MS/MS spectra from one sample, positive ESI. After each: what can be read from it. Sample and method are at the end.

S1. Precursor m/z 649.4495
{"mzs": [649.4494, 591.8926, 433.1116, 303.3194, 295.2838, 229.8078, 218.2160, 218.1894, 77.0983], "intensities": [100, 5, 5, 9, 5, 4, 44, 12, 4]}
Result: Ion formula C32H66NaO11+; adduct and structure open. Another ion of the same compound would help confirm this. Retention 5.9 min.

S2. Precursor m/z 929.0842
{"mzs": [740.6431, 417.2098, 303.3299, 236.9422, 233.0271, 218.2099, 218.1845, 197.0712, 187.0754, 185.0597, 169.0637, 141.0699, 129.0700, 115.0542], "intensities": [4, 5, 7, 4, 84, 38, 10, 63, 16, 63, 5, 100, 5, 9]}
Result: Small ions: 141.0699 C11H9+, 115.0542 C9H7+. No formula scored well. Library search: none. Retention 6.0 min.

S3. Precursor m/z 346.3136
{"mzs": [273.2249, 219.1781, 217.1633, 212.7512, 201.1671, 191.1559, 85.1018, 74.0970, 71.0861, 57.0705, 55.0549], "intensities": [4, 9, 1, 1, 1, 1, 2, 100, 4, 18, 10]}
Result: Small ions: 74.0970 C4H12N+. Formula candidates: C20H44NOS+, score 0.15. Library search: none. Retention 6.0 min.

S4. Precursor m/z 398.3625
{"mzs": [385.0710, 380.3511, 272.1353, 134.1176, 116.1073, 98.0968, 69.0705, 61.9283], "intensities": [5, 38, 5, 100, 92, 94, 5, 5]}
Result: Tentatively the lipid FA 18:1 amide of diisopropanolamine (C24H47NO3, [M+H]+). Retention 6.2 min.
Peaks: 69.0705 C5H9+; 98.0968 C6H12N+; 116.1073 C6H14NO+; 134.1176 C6H16NO2+

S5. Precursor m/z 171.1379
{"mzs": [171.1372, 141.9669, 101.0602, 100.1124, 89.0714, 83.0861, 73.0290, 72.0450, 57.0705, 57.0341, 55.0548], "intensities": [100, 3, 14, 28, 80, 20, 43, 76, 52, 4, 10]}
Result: Likely formula C10H18O2 ([M+H]+, ion C10H19O2+). Retention 6.2 min.

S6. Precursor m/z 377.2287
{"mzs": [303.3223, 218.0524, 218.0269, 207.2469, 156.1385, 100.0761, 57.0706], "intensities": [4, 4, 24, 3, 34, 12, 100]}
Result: Small ions: 156.1385 C9H18NO+, 100.0761 C5H10NO+. No formula scored well. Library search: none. Retention 6.2 min.

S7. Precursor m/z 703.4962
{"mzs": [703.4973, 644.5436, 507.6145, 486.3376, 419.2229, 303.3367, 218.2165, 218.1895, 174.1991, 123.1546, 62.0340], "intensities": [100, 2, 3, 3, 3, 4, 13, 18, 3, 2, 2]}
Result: Ion formula C36H72NaO11+; adduct and structure open. Another ion of the same compound would help confirm this. Retention 6.4 min.

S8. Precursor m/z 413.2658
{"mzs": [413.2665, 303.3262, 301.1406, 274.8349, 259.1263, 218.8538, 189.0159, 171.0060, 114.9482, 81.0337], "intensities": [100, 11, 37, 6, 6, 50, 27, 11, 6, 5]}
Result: Ion formula C24H38NaO4+; adduct and structure open. Retention 6.5 min.

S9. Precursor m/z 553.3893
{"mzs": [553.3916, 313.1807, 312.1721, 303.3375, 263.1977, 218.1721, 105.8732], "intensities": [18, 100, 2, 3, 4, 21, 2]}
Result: [M+Na]+ of C30H58O5S; probably CCCCCCCCCCCCOC(=O)CCSCCC(=O)OCCCCCCC(O)CCCCC or a near isomer. Likely class: Carboxylic acids and derivatives. Another ion of the same compound would help confirm this. Retention 6.9 min.
Peaks: 313.1807 C15H30NaO3S+; 553.3916 C30H58NaO5S+ precursor

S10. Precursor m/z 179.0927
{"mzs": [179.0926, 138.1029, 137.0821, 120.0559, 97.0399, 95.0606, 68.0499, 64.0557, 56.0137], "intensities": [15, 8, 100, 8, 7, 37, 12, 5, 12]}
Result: Likely formula C8H10N4O ([M+H]+, ion C8H11N4O+). Retention 7.4 min.
Peaks: 56.0137 C2H2NO+; 68.0499 C4H6N+; 95.0606 C5H7N2+; 97.0399 C4H5N2O+; 120.0559 C6H6N3+; 137.0821 C6H9N4+; 179.0926 C8H11N4O+ precursor

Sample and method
Organisms in the study include: Botrytis cinerea, Bacillus subtilis
Mass spectrometer: Q Exactive HF
Preparation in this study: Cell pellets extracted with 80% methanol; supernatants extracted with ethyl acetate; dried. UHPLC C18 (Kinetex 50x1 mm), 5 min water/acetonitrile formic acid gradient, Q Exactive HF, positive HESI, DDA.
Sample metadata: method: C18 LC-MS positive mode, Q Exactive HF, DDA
Title: Botrytis-Bacillus - Interaction
Tags: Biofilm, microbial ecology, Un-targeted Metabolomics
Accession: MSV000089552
